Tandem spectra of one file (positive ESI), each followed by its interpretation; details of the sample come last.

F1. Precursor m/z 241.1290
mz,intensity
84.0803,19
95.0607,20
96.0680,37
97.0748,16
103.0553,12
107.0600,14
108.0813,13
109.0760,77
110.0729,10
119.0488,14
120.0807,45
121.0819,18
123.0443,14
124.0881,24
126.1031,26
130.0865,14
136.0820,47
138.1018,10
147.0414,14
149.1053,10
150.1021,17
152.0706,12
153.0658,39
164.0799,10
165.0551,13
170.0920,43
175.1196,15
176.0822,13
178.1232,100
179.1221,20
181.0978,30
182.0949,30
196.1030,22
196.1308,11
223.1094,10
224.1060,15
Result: Tentative composition C10H17N4O3+. (p = 0.89). Elutes at 24 s.
Assigned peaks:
  84.0803 C5H10N+ loss of C5H7N3O3
  95.0607 C5H7N2+ loss of C5H10N2O3
  107.0600 C6H7N2+ loss of C4H10N2O3
  108.0813 C7H10N+ loss of C3H7N3O3
  109.0760 C6H9N2+ loss of C4H8N2O3
  119.0488 C8H7O+ loss of C2H10N4O2
  120.0807 C8H10N+ loss of C2H7N3O3
  123.0443 C7H7O2+ loss of C3H10N4O
  126.1031 C6H12N3+ loss of C4H5NO3
  130.0865 C6H12NO2+ loss of C4H5N3O
  138.1018 C7H12N3+ loss of C3H5NO3
  150.1021 C8H12N3+ loss of C2H5NO3
  152.0706 C8H10NO2+ loss of C2H7N3O
  153.0658 C7H9N2O2+ loss of C3H8N2O
  170.0920 C7H12N3O2+ loss of C3H5NO
  175.1196 C6H15N4O2+ loss of C4H2O
  176.0822 C9H10N3O+ loss of CH7NO2
  181.0978 C9H13N2O2+ loss of CH4N2O

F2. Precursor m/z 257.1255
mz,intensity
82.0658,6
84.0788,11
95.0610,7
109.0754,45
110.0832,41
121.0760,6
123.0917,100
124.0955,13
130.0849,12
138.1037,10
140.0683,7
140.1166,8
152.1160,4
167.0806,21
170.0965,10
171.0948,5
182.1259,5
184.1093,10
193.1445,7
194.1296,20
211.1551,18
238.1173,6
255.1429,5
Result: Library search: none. Formula: undetermined. By mass alone: 123.0917 C7H11N2+, 121.0760 C7H9N2+, 109.0754 C6H9N2+, 95.0610 C5H7N2+. Elutes at 13 s.

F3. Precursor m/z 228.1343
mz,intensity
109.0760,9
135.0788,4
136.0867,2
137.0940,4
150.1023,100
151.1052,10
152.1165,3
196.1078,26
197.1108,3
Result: Tentative composition C10H18N3O3+. This ion alone may not settle the call. (p = 0.84). Elutes at 42 s.
Assigned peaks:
  109.0760 C6H9N2+ loss of C4H9NO3
  150.1023 C8H12N3+ loss of C2H6O3
  196.1078 C9H14N3O2+ loss of CH4O

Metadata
Source given for the study: food metagenome
MS platform: maXis
This injection: material: ground meat; method: C18 RP-UHPLC, positive ESI, maXis Impact; extract: ethanol-water (19:1); strain: Empire brand, raised without antibiotics
Data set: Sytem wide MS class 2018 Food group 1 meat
